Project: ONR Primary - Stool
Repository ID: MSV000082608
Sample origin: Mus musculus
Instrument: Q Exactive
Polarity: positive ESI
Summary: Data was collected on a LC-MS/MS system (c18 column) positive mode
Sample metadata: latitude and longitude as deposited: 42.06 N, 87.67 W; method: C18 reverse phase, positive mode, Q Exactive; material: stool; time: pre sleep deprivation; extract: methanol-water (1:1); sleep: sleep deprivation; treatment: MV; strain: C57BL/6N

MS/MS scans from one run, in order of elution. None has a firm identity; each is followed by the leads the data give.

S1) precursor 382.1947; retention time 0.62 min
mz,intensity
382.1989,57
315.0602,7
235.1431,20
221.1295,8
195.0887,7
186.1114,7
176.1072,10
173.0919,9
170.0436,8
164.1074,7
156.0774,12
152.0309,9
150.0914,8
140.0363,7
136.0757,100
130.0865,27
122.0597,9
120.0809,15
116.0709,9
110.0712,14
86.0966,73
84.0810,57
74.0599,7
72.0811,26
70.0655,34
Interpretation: Fragments with one fitting formula: 173.0919 C7H13N2O3+, 164.1074 C10H14NO+, 150.0914 C9H12NO+, 136.0757 C8H10NO+, 130.0865 C6H12NO2+, 120.0809 C8H10N+, 116.0709 C5H10NO2+, 110.0712 C5H8N3+, 86.0966 C5H12N+, 84.0810 C5H10N+, 74.0599 C3H8NO+, 72.0811 C4H10N+, 70.0655 C4H8N+.

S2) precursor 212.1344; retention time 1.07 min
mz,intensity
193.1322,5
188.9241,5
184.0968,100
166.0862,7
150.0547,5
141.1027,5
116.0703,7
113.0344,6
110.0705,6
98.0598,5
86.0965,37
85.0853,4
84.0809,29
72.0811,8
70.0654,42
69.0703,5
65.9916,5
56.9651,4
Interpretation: No confident match or formula.

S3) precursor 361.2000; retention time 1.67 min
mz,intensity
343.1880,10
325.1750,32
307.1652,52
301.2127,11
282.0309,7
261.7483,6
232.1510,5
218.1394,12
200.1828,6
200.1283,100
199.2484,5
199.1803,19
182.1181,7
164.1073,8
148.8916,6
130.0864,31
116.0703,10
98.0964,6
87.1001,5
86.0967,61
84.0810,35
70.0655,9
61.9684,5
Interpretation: Fragments with one fitting formula: 164.1073 C10H14NO+, 130.0864 C6H12NO2+, 116.0703 C5H10NO2+, 98.0964 C6H12N+, 86.0967 C5H12N+, 84.0810 C5H10N+, 70.0655 C4H8N+.

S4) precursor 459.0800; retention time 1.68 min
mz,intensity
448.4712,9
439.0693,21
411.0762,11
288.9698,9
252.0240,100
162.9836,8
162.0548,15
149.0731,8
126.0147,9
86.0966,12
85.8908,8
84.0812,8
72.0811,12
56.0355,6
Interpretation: Mass differences fit CH4S to 411.0762. Fragments with one fitting formula: 86.0966 C5H12N+, 84.0812 C5H10N+, 72.0811 C4H10N+.

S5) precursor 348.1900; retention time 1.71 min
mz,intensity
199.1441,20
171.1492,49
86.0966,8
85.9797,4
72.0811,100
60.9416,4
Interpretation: Fragments with one fitting formula: 86.0966 C5H12N+, 72.0811 C4H10N+.

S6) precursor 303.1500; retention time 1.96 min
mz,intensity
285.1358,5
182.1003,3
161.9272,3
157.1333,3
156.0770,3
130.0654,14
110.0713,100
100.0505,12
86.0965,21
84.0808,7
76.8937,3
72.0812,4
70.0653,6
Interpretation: Fragments with one fitting formula: 130.0654 C9H8N+, 110.0713 C5H8N3+, 100.0505 C3H6N3O+, 86.0965 C5H12N+, 84.0808 C5H10N+, 70.0653 C4H8N+.

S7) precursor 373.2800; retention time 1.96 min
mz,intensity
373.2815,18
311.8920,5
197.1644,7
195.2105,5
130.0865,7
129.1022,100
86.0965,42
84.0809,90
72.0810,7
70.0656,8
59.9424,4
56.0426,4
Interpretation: Tentatively Leu-Lys-Leu, CC(C)CC(N)C(=O)NC(CCCCN)C(=O)NC(CC(C)C)C(=O)O or a related isomer (C18H36N4O4, [M+H]+). Class: Polypeptides.
Annotated peaks: m/z 70.0656 C4H8N+; m/z 72.0810 C4H10N+; m/z 84.0809 C5H10N+; m/z 86.0965 C5H12N+; m/z 129.1022 C6H13N2O+; m/z 130.0865 C6H12NO2+; m/z 195.2105 C14H27+; m/z 197.1644 C11H21N2O+; m/z 373.2815 C18H37N4O4+ (precursor)

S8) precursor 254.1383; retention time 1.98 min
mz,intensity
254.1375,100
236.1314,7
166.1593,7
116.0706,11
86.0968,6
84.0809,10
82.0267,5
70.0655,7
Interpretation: C13H20NO4+; most likely C13H19NO4 as [M+H]+. No structure assigned. A better scan would help confirm this.
Annotated peaks: m/z 70.0655 C4H8N+; m/z 84.0809 C5H10N+; m/z 86.0968 C5H12N+; m/z 116.0706 C5H10NO2+; m/z 166.1593 C11H20N+ (C2O4 lost); m/z 254.1375 C13H20NO4+ (precursor)

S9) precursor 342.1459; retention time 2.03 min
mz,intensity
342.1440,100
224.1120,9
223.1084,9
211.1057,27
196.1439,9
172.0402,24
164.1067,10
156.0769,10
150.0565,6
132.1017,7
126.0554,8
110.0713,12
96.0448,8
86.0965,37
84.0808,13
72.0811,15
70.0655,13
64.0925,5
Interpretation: Fragments with one fitting formula: 156.0769 C6H10N3O2+, 126.0554 C6H8NO2+, 110.0713 C5H8N3+, 96.0448 C5H6NO+, 86.0965 C5H12N+, 84.0808 C5H10N+, 72.0811 C4H10N+, 70.0655 C4H8N+.

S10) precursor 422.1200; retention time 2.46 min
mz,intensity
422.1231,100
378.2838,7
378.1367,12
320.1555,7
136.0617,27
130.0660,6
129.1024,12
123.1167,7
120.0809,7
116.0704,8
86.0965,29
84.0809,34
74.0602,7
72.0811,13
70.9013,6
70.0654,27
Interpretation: Fragments with one fitting formula: 136.0617 C5H6N5+, 130.0660 C9H8N+, 129.1024 C6H13N2O+, 123.1167 C9H15+, 120.0809 C8H10N+, 116.0704 C5H10NO2+, 86.0965 C5H12N+, 84.0809 C5H10N+, 74.0602 C3H8NO+, 72.0811 C4H10N+, 70.0654 C4H8N+.

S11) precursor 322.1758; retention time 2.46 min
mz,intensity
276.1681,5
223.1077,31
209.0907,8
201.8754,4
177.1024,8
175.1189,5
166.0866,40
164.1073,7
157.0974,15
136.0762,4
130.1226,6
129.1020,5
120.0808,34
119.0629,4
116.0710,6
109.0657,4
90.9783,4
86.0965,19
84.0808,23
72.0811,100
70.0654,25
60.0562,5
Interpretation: Tentatively Val-Gly-Phe, CC(C)C(N)C(=O)NCC(=O)NC(Cc1ccccc1)C(=O)O or a related isomer (C16H23N3O4, [M+H]+). Class: Polypeptides.
Structure candidates for C16H23N3O4 [M+H]+, most likely first: Val-Gly-Phe, CC(C)C(N)C(=O)NCC(=O)NC(Cc1ccccc1)C(=O)O (0.69); something else (0.31)
Annotated peaks: m/z 70.0654 C4H8N+; m/z 72.0811 C4H10N+; m/z 84.0808 C5H10N+; m/z 86.0965 C5H12N+; m/z 116.0710 C5H10NO2+; m/z 120.0808 C8H10N+; m/z 129.1020 C6H13N2O+; m/z 130.1226 C7H16NO+; m/z 157.0974 C7H13N2O2+; m/z 164.1073 C10H14NO+; m/z 166.0866 C9H12NO2+; m/z 177.1024 C10H13N2O+; m/z 223.1077 C11H15N2O3+ (C5H9NO lost)

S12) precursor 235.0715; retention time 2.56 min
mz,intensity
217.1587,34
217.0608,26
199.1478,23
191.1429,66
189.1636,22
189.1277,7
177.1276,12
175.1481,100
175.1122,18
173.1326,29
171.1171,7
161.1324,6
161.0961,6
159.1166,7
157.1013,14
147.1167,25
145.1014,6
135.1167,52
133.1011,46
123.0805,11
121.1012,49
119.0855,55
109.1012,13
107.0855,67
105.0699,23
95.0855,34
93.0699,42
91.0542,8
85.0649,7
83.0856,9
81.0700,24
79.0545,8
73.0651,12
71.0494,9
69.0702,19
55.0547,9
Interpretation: Best ion formula, uncertain: C11H11N2O4+. A better scan would help confirm this. Some main peaks are unassigned, so the spectrum may be mixed.

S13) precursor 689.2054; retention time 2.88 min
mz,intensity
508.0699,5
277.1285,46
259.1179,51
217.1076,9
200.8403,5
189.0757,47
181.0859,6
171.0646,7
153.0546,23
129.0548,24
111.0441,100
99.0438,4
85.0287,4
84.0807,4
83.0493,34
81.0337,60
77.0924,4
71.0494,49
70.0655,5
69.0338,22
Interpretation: Fragments with one fitting formula: 153.0546 C8H9O3+, 129.0548 C6H9O3+, 111.0441 C6H7O2+, 83.0493 C5H7O+, 81.0337 C5H5O+, 71.0494 C4H7O+, 69.0338 C4H5O+.

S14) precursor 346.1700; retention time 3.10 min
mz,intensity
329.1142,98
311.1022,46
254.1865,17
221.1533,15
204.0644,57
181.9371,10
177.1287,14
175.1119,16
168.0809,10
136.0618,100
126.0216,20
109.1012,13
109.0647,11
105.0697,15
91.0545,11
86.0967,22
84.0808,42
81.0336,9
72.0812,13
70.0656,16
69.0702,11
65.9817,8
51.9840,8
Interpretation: Best ion formula, uncertain: C16H28NO5S+. A better scan would help confirm this.

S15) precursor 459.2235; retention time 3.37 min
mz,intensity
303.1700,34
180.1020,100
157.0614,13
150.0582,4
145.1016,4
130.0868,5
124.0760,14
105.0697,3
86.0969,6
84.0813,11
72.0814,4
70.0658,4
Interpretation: Fragments with one fitting formula: 124.0760 C7H10NO+, 86.0969 C5H12N+, 84.0813 C5H10N+. Formula candidates: C23H31N4O6+ (score 0.48, explains 90%).

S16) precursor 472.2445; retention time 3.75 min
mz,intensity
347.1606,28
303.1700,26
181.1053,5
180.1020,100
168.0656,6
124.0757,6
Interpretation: Formula candidates: C25H34N3O6+ (score 0.55, explains 97%). The first would be C25H33N3O6 as [M+H]+. If C25H34N3O6+: main product ions: 347.1606 C18H23N2O5+, 303.1700 C17H23N2O3+, 180.1020 C10H14NO2+, 168.0656 C8H10NO3+, 124.0757 C7H10NO+.
